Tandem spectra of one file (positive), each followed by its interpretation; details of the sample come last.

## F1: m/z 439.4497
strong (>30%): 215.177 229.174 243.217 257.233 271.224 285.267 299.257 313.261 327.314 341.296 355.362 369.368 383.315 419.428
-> The ion is C29H59O2+. This scan alone may not settle the call. Some main peaks are unassigned, so the spectrum may be mixed. RT 64.8 min.

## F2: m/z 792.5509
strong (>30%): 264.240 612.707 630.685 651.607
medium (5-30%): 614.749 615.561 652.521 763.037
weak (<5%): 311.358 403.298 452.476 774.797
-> Tentative composition C45H79NO8P+. Some main peaks are unassigned, so the spectrum may be mixed. RT 65.0 min.

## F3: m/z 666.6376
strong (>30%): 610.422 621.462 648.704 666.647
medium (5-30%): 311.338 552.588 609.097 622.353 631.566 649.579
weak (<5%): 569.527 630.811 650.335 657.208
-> Tentative composition C42H84NO4+. Some main peaks are unassigned, so the spectrum may be mixed. RT 64.6 min.

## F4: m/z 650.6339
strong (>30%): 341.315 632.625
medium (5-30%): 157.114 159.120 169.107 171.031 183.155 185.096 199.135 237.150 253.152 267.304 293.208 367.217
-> Tentative composition C42H82NO3+. The selected precursor is its M+2 isotope peak. RT 63.8 min.

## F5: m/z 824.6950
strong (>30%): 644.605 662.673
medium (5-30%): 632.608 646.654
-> The ion is C49H94NO8+. This scan alone may not settle the call. RT 63.6 min.

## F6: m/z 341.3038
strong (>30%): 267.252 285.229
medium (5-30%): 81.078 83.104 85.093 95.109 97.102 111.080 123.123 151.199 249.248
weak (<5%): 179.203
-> The ion is C21H41O3+. This scan alone may not settle the call. Some main peaks are unassigned, so the spectrum may be mixed. RT 65.2 min.

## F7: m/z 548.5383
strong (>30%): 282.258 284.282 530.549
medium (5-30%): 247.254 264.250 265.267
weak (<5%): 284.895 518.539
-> The ion is C36H70NO2+. This scan alone may not settle the call. Some main peaks are unassigned, so the spectrum may be mixed. RT 64.5 min.

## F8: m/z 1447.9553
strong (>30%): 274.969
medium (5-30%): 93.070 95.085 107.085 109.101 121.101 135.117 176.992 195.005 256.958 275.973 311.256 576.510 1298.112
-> Tentative composition C81H141O17P2+. This ion alone may not settle the call. RT 64.9 min.

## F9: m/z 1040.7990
strong (>30%): 558.561 656.537
medium (5-30%): 308.295 [C20H38NO+] 310.310 [C20H40NO+] 385.273 [C25H37O3+] 638.527 [C38H73NO4P+]
weak (<5%): 576.570 [C38H74NO2+]
-> Tentative composition C63H111NO8P+. Confidence 0.53. RT 65.4 min.

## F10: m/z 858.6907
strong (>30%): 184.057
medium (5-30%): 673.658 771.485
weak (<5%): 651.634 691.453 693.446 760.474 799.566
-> Tentative composition C49H97NO8P+. This scan alone may not settle the call. RT 63.6 min.

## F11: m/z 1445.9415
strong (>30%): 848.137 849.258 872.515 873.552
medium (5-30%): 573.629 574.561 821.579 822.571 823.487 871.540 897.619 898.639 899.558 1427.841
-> Tentative composition C81H139O17P2+. This ion alone may not settle the call. Some main peaks are unassigned, so the spectrum may be mixed. RT 64.0 min.

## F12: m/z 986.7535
strong (>30%): 282.279 [C18H36NO+] 504.514 [C34H66NO+] 602.490
medium (5-30%): 279.268 [C19H35O+] 385.274 [C25H37O3+] 584.480 [C34H67NO4P+]
weak (<5%): 91.054 93.070 [C7H9+] 95.085 [C7H11+] 107.086 109.101 [C8H13+] 121.101 [C9H13+] 131.085 135.117
-> Tentative composition C59H105NO8P+. Confidence 0.59. RT 63.8 min.
Candidates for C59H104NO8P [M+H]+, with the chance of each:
- CCC=CCC=CCC=CCC=CCC=CCC=CCCC(=O)OC(COC=CCCCCCCCCCCCCCC)COP(=O)(O)OCCNC(=O)CCCCCCCCCCCCCCC (0.41)
- something else (0.59)

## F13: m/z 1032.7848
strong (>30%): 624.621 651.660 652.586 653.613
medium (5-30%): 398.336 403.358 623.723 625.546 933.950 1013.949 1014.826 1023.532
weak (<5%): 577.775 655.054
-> Tentative composition C61H109NO9P+. The selected precursor is its M+2 isotope peak. Confidence 0.66. RT 64.2 min.

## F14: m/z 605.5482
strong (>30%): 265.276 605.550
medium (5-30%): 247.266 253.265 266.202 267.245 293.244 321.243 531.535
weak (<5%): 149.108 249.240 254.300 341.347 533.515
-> The ion is C39H73O4+. This scan alone may not settle the call. RT 63.3 min.

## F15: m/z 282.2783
strong (>30%): 247.242 [C18H31+ (H2O + NH3 lost)] 265.252 [C18H33O+ (NH3 lost)] 282.279 [precursor]
medium (5-30%): 95.086 [C7H11+ (C11H25NO lost)] 97.101 [C7H13+ (C11H23NO lost)] 100.076 [C5H10NO+ (C13H26 lost)] 109.101 [C8H13+ (C10H23NO lost)] 111.117 [C8H15+ (C10H21NO lost)] 114.091 [C6H12NO+ (C12H24 lost)] 121.101 [C9H13+ (C9H23NO lost)] 128.107 [C7H14NO+ (C11H22 lost)] 135.117 [C10H15+ (C8H21NO lost)] 149.132 [C11H17+ (C7H19NO lost)] 163.148
-> A weak lead: FA 18:1 amide, C18H35NO, [M+H]+. Confidence 0.53. RT 64.8 min.

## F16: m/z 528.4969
strong (>30%): 115.075 [C6H11O2+] 451.451 [C30H59O2+ (C2H7NO2 lost)]
medium (5-30%): 143.107 [C8H15O2+] 397.404 [C26H53O2+ (C6H13NO2 lost)] 423.417 473.107
weak (<5%): 95.085 106.110 414.679 424.863 484.175
-> Tentative composition C32H66NO4+. Confidence 0.77. RT 63.2 min.

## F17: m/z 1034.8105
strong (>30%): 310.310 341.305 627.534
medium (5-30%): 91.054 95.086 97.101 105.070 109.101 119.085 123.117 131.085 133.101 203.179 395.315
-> Low-mass fragments fit 133.101 C10H13+, 131.085 C10H11+, 123.117 C9H15+, 119.085 C9H11+, 109.101 C8H13+, 105.070 C8H9+, 97.101 C7H13+, 95.086 C7H11+, 91.054 C7H7+. RT 65.8 min.

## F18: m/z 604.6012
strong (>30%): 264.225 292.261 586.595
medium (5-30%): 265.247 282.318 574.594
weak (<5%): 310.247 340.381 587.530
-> Tentative composition C40H78NO2+. RT 63.6 min.

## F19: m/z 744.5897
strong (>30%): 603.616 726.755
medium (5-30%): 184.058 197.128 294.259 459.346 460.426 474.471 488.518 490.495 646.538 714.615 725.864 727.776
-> Tentative composition C42H83NO7P+. This scan alone may not settle the call. RT 65.0 min.

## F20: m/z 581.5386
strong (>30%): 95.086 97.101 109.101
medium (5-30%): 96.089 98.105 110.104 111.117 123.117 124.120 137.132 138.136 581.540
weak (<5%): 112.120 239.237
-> Tentative composition C37H71O4+. The selected precursor is its M+2 isotope peak. Confidence 0.56. RT 63.2 min.

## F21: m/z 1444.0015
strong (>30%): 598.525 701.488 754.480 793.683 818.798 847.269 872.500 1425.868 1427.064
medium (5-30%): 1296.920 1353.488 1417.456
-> Tentative composition C79H146NO17P2+. The selected precursor is its M+1 isotope peak. RT 65.9 min.

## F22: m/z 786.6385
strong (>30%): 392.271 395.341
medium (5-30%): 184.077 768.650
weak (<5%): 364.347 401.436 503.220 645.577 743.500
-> Tentative composition C45H89NO7P+. This scan alone may not settle the call. Confidence 0.51. RT 64.1 min.

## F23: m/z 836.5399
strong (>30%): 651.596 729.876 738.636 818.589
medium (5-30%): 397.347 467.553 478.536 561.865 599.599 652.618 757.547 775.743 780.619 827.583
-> The ion is C46H79NO10P+. This scan alone may not settle the call. RT 65.4 min.

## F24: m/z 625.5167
strong (>30%): 91.054 [C7H7+] 93.070 [C7H9+] 95.086 [C7H11+] 105.070 [C8H9+] 107.086 [C8H11+] 109.101 [C8H13+] 119.085 [C9H11+] 121.101 [C9H13+] 133.101 [C10H13+] 135.117 [C10H15+] 339.289 [C21H39O3+]
medium (5-30%): 97.101 [C7H13+] 131.085 [C10H11+] 149.132 [C11H17+]
-> Ion C41H69O4+, likely [M+H-H2O]+ of C41H70O5; structure open. Class: Glycerolipids. This scan alone may not settle the call. Confidence 0.87. RT 65.7 min.

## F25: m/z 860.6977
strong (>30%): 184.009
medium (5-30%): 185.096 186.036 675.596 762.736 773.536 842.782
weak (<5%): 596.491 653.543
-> Tentative composition C49H97NO8P+. The selected precursor is its M+2 isotope peak. RT 63.8 min.

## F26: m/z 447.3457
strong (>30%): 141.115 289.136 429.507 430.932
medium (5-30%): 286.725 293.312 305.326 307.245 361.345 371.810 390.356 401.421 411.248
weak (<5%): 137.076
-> Tentative composition C28H47O4+. This scan alone may not settle the call. Some main peaks are unassigned, so the spectrum may be mixed. RT 63.8 min.

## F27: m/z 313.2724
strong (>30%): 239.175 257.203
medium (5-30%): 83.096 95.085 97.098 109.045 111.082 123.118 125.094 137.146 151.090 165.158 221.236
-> The ion is C19H37O3+. This scan alone may not settle the call. Some main peaks are unassigned, so the spectrum may be mixed. RT 63.2 min.

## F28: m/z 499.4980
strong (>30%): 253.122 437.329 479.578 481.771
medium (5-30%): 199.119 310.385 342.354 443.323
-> Tentative composition C32H65O3+. The selected precursor is its M+2 isotope peak. RT 63.8 min.

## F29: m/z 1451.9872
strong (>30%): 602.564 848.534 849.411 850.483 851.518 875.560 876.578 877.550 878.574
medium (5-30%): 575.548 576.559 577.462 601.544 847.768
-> Tentative composition C81H145O17P2+. This ion alone may not settle the call. Some main peaks are unassigned, so the spectrum may be mixed. RT 66.1 min.

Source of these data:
Organism or sample type: Mus musculus
MS platform: LTQ Orbitrap Velos
Study design: Lipidomics of C57BL/6J mouse cortex after infection with wild-type West Nile virus, an E218A mutant, or mock inoculation with PBS. Samples were collected at 1, 2, 4 and 6 days after infection with 5 mice per group.
Sample metadata: strain: C57BL/6J; extract: MPLEx chloroform/methanol, lipid phase; material: brain cortex; treatment: West Nile virus E218A mutant; time: 2 days; method: LC-MS/MS lipidomics, positive mode, C18 150 mm
Dataset: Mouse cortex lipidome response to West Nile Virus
